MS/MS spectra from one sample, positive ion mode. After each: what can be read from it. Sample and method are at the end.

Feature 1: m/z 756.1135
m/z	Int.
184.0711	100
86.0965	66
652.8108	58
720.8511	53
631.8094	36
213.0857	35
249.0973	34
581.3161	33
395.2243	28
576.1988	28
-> Not annotated. The spectrum may be mixed. It comes off at 365 s. Collision energy 15.

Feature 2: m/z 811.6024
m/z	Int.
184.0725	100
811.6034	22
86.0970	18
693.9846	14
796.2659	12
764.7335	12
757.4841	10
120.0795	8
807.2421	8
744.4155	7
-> Probably PC 38:4, C46H84NO8P, as [M+H]+. The selected precursor is its M+1 isotope peak. The spectrum may be mixed. It comes off at 399 s. Collision energy 15.

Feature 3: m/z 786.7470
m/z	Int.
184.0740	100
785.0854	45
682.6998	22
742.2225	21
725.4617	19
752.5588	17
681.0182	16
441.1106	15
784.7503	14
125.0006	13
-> Unassigned. The spectrum may be mixed. It comes off at 369 s. Collision energy 15.

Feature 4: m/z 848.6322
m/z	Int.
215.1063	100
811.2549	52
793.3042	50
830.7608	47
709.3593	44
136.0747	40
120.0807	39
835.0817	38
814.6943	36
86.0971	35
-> No confident match or formula. The spectrum may be mixed. It comes off at 384 s. Collision energy 15.

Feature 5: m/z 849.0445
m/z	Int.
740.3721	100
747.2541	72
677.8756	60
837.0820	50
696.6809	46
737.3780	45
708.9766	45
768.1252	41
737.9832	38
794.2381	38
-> Unassigned. The spectrum may be mixed. It comes off at 423 s. Collision energy 15.

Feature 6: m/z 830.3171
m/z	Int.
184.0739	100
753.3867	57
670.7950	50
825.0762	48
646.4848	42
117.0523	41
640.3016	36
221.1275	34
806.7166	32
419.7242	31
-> No confident match or formula. The spectrum may be mixed. It comes off at 382 s. Collision energy 15.

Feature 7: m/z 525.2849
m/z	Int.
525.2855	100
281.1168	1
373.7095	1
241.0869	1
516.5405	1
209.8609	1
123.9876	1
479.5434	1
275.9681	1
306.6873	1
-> Best ion formula, uncertain: C22H46NaO12+. Another ion of the same compound would help confirm this. It comes off at 131 s. Collision energy 15.

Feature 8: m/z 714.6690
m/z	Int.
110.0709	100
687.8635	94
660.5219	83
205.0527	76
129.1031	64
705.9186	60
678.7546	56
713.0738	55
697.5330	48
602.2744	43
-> Unknown. The spectrum may be mixed. It comes off at 368 s. Collision energy 15.

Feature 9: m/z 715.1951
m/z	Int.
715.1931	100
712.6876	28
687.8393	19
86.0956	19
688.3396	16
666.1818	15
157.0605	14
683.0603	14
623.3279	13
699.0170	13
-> Not annotated. The spectrum may be mixed. It comes off at 355 s. Collision energy 15.

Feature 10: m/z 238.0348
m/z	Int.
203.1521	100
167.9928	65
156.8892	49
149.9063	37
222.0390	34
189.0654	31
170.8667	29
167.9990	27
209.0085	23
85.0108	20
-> Unknown. It comes off at 457 s. Collision energy 15.

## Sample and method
Instrument: Waters SYNAPT G2-S
